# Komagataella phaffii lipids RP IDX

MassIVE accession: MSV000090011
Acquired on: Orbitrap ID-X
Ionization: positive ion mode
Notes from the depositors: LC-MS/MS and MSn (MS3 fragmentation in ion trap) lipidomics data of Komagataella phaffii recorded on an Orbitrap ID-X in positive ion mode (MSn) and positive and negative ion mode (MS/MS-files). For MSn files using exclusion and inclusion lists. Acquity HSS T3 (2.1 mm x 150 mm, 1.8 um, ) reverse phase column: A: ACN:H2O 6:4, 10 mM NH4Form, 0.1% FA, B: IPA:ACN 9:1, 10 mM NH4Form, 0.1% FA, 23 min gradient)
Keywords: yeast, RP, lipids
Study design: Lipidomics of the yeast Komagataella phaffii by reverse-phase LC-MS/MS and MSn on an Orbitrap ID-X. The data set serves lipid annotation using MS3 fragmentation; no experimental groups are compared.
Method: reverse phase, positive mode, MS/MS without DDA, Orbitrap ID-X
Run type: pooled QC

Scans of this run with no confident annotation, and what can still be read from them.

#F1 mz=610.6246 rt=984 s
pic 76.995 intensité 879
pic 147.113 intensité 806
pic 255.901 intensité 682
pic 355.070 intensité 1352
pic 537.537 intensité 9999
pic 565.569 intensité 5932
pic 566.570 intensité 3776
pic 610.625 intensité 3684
Likely inorganic or metal-containing ion. Confidence 0.80.

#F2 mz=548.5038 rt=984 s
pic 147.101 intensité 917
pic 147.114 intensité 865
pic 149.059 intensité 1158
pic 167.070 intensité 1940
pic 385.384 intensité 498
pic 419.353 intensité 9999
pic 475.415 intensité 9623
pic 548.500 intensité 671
The ion is C35H66NO3+.

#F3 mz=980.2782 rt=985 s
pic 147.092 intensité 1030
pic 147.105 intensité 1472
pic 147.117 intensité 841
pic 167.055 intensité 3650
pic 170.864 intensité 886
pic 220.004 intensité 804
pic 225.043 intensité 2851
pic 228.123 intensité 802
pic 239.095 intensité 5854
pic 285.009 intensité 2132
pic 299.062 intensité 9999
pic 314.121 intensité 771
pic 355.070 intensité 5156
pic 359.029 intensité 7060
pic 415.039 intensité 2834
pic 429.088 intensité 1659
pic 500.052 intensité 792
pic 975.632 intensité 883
Likely siloxane background ion. Confidence 0.95.

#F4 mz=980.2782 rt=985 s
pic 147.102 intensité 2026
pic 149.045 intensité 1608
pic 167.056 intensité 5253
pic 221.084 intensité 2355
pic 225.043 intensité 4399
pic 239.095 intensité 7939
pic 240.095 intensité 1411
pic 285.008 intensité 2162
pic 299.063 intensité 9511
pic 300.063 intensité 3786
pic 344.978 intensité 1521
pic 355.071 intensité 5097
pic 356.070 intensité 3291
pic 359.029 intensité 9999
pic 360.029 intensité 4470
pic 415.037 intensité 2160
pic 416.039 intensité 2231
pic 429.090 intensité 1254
Likely siloxane background ion. Confidence 0.95.

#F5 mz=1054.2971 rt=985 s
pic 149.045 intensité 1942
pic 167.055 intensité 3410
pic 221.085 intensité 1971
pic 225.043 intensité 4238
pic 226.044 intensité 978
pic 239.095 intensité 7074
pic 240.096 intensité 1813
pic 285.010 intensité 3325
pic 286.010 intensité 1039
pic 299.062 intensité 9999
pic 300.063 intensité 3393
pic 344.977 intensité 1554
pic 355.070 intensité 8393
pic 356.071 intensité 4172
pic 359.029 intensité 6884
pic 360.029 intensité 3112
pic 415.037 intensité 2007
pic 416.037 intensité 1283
Likely siloxane background ion. Confidence 0.95.

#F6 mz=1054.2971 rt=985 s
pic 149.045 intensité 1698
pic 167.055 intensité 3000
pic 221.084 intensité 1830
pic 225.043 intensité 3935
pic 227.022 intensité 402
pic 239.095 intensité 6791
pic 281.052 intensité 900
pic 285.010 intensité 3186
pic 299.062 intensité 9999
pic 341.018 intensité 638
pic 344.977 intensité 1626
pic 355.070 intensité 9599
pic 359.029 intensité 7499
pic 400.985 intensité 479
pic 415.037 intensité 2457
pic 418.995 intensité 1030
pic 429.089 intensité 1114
Likely siloxane background ion. Confidence 0.95.

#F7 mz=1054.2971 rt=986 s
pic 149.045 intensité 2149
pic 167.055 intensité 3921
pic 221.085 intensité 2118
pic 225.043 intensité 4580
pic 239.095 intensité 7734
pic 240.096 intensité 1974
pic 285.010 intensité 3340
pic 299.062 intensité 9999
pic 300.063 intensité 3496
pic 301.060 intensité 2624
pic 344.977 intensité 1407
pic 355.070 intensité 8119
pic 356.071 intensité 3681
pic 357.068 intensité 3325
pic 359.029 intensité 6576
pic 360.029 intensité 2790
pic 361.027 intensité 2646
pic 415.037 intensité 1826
Likely siloxane background ion. Confidence 0.95.

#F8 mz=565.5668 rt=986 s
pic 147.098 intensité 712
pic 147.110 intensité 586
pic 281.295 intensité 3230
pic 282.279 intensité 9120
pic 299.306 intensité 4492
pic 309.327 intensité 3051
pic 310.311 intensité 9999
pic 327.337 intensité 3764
The ion is C36H73N2O2+. Class: Fatty Acyls. Confidence 1.00.
Annotated peaks: 281.295 C18H37N2+; 282.279 C18H36NO+; 299.306 C18H39N2O+; 327.337 C20H43N2O+

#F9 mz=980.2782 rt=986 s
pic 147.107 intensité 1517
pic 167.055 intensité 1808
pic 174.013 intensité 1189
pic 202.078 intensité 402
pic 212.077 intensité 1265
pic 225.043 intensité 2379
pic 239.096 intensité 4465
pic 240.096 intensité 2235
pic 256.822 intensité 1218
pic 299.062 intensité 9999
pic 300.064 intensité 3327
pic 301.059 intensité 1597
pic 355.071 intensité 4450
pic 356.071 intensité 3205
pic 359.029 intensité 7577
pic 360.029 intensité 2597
Likely siloxane background ion. A better scan would help confirm this. Confidence 0.93.

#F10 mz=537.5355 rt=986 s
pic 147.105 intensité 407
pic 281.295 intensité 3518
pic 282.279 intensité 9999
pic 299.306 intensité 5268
[M+H]+ of C34H68N2O2; probably N-[2-(hexadecanoylamino)ethyl]hexadecanamide, CCCCCCCCCCCCCCCC(=O)NCCNC(=O)CCCCCCCCCCCCCCC or a near isomer. Class: Fatty Acyls. Confidence 0.72.
Annotated peaks: 281.295 C18H37N2+; 282.279 C18H36NO+
Structure candidates for C34H68N2O2 [M+H]+, most likely first: N-[2-(hexadecanoylamino)ethyl]hexadecanamide, CCCCCCCCCCCCCCCC(=O)NCCNC(=O)CCCCCCCCCCCCCCC: 72%; 2-hexyl-N-[2-(2-hexyldecanoylamino)ethyl]decanamide, CCCCCCCCC(CCCCCC)C(=O)NCCNC(=O)C(CCCCCC)CCCCCCCC: 4%; something else: 24%

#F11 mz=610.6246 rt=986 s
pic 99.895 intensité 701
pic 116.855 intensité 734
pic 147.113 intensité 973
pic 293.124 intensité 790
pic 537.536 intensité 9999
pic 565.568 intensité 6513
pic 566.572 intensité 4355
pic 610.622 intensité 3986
Likely inorganic or metal-containing ion. Confidence 0.80.

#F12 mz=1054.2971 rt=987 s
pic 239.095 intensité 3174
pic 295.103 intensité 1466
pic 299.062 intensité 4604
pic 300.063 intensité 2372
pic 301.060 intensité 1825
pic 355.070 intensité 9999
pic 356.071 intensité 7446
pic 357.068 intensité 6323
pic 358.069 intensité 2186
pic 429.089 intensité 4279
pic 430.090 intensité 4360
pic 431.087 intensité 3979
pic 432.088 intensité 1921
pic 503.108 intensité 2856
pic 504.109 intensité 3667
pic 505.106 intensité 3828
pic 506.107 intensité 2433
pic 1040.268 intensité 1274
Likely siloxane background ion. Confidence 0.95.

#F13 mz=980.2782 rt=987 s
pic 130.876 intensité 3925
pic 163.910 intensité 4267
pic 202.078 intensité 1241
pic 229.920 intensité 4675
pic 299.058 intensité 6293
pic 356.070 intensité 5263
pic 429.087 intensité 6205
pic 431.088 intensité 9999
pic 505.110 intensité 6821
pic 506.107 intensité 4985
Likely siloxane background ion. A better scan would help confirm this. Confidence 0.93.

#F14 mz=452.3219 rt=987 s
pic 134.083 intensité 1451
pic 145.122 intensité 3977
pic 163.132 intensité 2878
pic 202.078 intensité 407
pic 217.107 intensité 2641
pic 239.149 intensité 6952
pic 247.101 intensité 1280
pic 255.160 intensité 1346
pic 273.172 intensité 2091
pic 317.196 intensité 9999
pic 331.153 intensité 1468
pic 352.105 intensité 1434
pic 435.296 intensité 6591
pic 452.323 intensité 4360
Best ion formula, uncertain: C22H46NO8+.

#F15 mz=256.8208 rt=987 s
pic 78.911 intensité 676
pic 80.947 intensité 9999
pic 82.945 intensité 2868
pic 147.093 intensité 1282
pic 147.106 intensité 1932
Likely inorganic or metal-containing ion. Confidence 0.65.

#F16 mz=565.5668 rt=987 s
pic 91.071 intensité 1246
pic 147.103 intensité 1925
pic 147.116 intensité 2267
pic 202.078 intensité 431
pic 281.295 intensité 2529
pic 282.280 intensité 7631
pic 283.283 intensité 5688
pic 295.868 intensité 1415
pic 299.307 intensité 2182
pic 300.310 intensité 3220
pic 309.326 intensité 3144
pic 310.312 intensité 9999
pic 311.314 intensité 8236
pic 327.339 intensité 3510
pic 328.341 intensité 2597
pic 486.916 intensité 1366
The ion is C36H73N2O2+.

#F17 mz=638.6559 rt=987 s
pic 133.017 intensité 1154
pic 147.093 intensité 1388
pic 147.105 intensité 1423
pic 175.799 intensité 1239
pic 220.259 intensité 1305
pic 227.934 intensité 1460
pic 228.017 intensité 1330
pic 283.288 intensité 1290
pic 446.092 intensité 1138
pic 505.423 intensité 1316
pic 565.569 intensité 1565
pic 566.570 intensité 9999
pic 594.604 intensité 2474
Likely inorganic or metal-containing ion. Confidence 0.80.

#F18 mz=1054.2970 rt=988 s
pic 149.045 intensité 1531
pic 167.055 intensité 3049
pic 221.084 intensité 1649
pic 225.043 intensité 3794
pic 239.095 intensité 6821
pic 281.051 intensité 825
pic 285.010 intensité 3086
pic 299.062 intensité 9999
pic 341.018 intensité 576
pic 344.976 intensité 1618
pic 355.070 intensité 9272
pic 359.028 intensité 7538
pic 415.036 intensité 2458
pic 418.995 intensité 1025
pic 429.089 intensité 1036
Likely siloxane background ion. Confidence 0.95.

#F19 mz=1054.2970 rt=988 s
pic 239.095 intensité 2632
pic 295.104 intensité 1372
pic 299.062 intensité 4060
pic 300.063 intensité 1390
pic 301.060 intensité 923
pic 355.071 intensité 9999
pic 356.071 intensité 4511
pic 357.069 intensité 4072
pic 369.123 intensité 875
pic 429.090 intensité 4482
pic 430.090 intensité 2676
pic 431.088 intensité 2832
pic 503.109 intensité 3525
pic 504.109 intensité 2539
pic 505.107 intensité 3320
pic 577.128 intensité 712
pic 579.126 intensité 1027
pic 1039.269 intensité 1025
Likely siloxane background ion. A better scan would help confirm this. Confidence 0.93.

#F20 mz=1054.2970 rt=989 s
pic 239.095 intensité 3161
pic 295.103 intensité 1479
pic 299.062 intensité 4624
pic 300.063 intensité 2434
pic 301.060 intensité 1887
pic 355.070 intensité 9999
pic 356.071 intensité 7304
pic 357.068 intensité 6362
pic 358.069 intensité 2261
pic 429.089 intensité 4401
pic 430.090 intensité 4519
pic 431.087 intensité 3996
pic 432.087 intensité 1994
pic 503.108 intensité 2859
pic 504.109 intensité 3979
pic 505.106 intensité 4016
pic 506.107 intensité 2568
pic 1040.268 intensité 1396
Likely siloxane background ion. Confidence 0.95.

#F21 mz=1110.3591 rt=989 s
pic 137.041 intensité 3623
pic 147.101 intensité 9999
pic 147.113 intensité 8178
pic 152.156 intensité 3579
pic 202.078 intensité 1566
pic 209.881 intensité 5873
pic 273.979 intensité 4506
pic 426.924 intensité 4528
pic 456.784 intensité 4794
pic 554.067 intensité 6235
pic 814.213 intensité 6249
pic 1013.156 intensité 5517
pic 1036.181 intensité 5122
Small ions: 147.113 C6H15N2O2+, 147.101 C7H15O3+. Formula: undetermined. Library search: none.

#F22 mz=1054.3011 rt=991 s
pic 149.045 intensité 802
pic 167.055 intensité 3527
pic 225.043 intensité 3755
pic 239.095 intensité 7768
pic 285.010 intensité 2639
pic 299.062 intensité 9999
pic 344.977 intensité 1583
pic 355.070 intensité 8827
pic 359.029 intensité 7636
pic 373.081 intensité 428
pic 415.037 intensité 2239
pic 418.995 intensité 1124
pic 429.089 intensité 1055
Likely siloxane background ion. Confidence 0.95.

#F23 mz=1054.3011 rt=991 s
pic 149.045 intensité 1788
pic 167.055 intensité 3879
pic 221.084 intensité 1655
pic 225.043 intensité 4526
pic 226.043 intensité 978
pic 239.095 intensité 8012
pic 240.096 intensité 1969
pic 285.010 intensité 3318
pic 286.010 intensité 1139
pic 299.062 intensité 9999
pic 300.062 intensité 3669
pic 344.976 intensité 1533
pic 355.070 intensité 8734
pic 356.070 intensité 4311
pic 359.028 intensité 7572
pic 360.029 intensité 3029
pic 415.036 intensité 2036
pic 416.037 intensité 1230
Likely siloxane background ion. Confidence 0.95.

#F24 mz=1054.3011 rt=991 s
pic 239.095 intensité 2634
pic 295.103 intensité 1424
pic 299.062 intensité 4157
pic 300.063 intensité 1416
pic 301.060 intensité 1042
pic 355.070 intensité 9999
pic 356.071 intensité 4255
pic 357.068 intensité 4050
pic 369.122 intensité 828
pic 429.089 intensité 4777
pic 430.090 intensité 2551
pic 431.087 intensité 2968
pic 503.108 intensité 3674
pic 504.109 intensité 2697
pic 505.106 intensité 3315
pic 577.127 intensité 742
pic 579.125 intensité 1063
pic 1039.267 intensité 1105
Likely siloxane background ion. Confidence 0.95.

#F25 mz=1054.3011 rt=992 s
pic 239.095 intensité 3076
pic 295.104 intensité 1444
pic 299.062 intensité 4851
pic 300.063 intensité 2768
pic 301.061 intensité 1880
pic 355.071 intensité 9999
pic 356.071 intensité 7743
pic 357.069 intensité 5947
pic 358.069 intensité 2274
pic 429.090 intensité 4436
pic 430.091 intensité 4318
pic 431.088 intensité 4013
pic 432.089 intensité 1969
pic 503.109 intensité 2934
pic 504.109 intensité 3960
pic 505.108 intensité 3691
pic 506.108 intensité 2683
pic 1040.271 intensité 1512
Likely siloxane background ion. Confidence 0.95.
